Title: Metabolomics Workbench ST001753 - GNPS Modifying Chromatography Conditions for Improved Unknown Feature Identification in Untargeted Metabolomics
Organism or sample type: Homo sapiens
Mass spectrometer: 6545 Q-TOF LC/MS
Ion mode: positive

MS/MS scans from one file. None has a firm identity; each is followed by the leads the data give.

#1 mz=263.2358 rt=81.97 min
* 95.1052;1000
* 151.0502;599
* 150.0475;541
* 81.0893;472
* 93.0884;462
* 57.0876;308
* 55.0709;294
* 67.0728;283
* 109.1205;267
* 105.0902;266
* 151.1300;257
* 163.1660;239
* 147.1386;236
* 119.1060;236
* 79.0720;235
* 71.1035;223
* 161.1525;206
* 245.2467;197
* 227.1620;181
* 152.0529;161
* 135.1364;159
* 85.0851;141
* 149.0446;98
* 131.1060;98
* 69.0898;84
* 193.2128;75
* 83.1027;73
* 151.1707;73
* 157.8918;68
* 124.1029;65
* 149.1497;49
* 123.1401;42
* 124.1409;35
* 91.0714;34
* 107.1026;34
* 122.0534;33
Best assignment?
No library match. Formula: undetermined.

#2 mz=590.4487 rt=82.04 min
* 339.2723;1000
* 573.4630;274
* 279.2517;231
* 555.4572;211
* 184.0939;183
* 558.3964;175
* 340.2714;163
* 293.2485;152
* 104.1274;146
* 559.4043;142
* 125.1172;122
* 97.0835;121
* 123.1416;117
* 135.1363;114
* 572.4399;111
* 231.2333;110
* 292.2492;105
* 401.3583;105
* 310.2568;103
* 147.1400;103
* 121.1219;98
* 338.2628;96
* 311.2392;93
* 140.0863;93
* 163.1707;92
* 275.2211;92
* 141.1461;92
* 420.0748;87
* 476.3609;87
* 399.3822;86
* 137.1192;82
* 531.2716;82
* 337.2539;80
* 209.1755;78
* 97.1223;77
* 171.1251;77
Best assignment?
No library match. Formula: undetermined. Neutral losses: H2O to 572.4399, CH5N to 559.4043.

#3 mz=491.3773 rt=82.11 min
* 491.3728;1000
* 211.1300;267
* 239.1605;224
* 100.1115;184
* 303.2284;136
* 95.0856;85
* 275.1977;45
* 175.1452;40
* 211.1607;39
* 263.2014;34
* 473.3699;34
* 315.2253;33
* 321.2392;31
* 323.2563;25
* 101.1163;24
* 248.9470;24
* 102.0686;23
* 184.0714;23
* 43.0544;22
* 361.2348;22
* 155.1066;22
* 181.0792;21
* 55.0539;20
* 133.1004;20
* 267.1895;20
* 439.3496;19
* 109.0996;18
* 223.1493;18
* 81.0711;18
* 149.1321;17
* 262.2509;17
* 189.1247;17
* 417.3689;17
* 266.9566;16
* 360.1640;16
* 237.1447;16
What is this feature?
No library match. Formula: undetermined. By mass alone: 149.1321 C11H17+, 100.1115 C6H14N+, 95.0856 C7H11+, 55.0539 C4H7+, 43.0544 C3H7+.

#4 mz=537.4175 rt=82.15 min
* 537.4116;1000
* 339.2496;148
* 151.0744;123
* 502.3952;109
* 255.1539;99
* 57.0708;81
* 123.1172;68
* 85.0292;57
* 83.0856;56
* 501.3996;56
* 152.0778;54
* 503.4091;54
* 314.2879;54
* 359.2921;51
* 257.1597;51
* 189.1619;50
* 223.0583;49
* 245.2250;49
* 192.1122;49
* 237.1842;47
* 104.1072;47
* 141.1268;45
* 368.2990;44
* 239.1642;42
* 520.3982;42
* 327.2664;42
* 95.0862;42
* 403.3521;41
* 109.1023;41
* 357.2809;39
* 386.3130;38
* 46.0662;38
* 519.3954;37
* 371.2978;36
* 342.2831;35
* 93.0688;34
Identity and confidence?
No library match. Formula: undetermined. By mass alone: 123.1172 C9H15+, 104.1072 C5H14NO+, 85.0292 C4H5O2+, 83.0856 C6H11+, 57.0708 C4H9+. Possible markers: 104.1072 (choline).

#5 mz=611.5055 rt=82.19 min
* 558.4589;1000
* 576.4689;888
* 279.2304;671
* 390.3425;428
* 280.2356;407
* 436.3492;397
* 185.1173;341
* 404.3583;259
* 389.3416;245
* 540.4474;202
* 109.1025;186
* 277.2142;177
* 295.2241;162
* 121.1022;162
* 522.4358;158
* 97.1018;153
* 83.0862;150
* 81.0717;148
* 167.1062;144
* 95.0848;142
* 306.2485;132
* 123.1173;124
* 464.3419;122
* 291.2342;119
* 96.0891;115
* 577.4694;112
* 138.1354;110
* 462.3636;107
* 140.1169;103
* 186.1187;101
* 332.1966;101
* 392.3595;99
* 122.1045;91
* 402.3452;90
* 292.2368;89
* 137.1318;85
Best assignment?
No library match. Formula: undetermined. Neutral losses: H2O + NH3 to 576.4689. By mass alone: 123.1173 C9H15+, 121.1022 C9H13+, 97.1018 C7H13+, 95.0848 C7H11+, 83.0862 C6H11+.

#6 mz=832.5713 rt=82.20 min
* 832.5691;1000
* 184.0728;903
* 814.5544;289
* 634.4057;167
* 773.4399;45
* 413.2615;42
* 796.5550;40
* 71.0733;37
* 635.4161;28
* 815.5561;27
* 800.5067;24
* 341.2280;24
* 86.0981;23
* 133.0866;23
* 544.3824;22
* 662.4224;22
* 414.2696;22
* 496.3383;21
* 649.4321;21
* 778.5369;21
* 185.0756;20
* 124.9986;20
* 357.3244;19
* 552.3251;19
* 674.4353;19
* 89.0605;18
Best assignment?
Ion C44H83NO11P+, likely [M+H]+ of C44H82NO11P; structure open. Estimated probability 0.93.
Candidates for C44H82NO11P [M+H]+, with the chance of each: p-isopgf2-pc, CCCCCCCCCCCCCCCC(=O)OCC(COP(=O)([O-])OCC[N+](C)(C)C)OC(=O)CCCC=CCC1C(O)CC(O)C1C=CC(O)CCCCC, p=16% | CCCCCCCCCCCCCCCC(=O)OC(COC(=O)CCCC=CCC1C(O)CC(O)C1C=CC(O)CCCCC)COP(=O)([O-])OCC[N+](C)(C)C, p=10% | none of these, p=74%

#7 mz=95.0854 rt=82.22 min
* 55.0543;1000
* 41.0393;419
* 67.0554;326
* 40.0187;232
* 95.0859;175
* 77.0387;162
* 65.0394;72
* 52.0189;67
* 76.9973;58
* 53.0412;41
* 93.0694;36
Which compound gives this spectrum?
Tentative composition C7H11+. The call may need more than this one scan. Estimated probability 0.84.

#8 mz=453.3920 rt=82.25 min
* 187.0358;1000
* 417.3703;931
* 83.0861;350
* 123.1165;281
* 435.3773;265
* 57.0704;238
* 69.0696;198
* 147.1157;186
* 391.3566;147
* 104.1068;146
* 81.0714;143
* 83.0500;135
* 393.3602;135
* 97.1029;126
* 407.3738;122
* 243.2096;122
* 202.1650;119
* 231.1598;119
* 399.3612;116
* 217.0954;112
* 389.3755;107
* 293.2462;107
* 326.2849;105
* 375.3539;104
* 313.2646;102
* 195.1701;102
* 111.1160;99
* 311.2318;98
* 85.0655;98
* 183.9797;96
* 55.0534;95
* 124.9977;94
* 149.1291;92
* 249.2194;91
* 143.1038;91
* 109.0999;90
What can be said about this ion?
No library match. Formula: undetermined. Neutral losses: 2 H2O to 417.3703, 3 H2O to 399.3612, CH2O2 + H2O to 389.3755. By mass alone: 123.1165 C9H15+, 104.1068 C5H14NO+, 83.0861 C6H11+, 69.0696 C5H9+, 57.0704 C4H9+.

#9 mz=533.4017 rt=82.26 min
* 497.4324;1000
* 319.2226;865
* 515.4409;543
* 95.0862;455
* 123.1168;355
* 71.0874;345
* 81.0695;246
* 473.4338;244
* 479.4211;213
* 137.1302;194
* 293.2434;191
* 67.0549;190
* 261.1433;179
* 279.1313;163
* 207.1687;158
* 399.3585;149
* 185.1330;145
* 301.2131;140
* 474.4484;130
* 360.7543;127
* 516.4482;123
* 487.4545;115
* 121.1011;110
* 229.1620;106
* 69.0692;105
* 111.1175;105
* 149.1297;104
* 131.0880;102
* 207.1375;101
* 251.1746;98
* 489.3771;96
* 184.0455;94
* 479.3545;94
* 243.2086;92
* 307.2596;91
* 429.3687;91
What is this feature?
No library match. Formula: undetermined. By mass alone: 123.1168 C9H15+, 121.1011 C9H13+, 95.0862 C7H11+, 81.0695 C6H9+, 67.0549 C5H7+.

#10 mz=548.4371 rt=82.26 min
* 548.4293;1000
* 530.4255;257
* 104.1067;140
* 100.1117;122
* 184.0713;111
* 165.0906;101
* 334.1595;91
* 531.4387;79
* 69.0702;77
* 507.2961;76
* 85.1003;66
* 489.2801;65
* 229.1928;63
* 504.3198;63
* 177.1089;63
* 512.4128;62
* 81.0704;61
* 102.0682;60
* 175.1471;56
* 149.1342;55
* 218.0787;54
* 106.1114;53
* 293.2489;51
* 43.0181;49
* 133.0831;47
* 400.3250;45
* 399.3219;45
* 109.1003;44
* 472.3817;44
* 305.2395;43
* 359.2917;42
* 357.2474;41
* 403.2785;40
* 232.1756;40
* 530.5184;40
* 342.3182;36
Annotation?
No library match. Formula: undetermined. Neutral losses: H2O to 530.4255, 2 H2O to 512.4128. By mass alone: 104.1067 C5H14NO+, 100.1117 C6H14N+, 85.1003 C6H13+, 81.0704 C6H9+, 69.0702 C5H9+. Possible markers: 104.1067 (choline).

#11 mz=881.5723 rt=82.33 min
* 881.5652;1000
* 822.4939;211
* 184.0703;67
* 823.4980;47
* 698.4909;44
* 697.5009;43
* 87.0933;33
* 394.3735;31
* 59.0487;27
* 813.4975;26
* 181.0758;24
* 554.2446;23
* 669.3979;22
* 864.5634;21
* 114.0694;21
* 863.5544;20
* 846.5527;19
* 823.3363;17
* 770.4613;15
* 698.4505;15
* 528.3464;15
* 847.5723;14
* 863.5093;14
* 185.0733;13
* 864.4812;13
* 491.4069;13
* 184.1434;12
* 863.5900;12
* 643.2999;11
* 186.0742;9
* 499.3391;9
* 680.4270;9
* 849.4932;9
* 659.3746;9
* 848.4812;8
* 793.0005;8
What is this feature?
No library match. Formula: undetermined. Neutral losses: C3H9N to 822.4939. By mass alone: 59.0487 C3H7O+.

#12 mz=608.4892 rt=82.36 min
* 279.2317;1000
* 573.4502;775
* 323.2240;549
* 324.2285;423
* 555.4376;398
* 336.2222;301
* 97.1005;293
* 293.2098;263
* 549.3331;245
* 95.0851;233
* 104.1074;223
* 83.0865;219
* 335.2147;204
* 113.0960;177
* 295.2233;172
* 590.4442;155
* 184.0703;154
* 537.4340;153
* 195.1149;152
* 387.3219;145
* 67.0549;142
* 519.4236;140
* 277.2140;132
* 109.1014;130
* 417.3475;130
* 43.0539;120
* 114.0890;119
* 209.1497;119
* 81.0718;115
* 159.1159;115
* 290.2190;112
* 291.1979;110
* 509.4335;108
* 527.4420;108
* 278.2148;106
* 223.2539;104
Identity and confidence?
Tentative composition C36H66NO6+. Estimated probability 0.87.

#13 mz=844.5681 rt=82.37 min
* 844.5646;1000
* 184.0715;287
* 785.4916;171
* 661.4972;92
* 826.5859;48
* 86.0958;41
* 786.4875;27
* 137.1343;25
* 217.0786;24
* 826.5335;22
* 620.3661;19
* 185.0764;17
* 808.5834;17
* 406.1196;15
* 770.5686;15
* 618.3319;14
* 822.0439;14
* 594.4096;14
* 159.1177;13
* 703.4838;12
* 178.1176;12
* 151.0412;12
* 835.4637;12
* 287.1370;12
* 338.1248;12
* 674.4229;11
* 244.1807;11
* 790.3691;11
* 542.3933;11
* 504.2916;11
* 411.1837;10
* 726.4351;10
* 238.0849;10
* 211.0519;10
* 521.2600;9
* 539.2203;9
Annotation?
Tentative composition C45H83NO11P+. Estimated probability 0.59.

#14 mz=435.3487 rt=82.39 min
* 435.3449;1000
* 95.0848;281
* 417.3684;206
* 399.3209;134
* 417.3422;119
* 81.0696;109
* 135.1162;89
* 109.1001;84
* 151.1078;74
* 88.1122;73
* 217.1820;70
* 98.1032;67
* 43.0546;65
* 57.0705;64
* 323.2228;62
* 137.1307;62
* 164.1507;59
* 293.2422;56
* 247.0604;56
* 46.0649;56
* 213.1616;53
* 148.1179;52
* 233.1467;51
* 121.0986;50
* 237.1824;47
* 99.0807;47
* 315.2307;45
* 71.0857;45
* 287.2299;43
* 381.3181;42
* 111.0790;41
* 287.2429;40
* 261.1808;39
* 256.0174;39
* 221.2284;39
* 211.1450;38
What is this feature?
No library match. Formula: undetermined. Neutral losses: 3 H2O to 381.3181. By mass alone: 135.1162 C10H15+, 88.1122 C5H14N+, 81.0696 C6H9+, 57.0705 C4H9+, 43.0546 C3H7+.

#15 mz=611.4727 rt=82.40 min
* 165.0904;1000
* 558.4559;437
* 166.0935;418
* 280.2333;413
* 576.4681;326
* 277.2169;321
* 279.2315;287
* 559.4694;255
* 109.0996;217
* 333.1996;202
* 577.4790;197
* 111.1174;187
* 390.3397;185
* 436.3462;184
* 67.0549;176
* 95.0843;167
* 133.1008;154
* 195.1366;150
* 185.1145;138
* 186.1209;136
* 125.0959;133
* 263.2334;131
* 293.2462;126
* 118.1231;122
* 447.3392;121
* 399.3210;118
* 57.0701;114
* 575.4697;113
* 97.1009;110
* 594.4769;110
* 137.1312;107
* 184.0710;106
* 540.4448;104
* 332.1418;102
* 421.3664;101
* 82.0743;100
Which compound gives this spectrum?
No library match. Formula: undetermined. By mass alone: 133.1008 C10H13+, 118.1231 C6H16NO+, 111.1174 C8H15+, 67.0549 C5H7+, 57.0701 C4H9+.

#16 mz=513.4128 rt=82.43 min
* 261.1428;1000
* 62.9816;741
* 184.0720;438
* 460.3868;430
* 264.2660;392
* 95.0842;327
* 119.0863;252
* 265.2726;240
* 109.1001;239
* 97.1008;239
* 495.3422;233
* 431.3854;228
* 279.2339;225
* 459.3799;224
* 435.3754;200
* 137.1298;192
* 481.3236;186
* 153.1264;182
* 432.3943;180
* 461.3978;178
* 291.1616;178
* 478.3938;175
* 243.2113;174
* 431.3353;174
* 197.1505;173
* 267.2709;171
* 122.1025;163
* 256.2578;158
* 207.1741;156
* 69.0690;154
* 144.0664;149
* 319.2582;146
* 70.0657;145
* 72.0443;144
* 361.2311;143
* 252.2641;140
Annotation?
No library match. Formula: undetermined. Neutral losses: 3 H2O to 459.3799. By mass alone: 119.0863 C9H11+, 97.1008 C7H13+, 72.0443 C3H6NO+, 70.0657 C4H8N+, 69.0690 C5H9+.
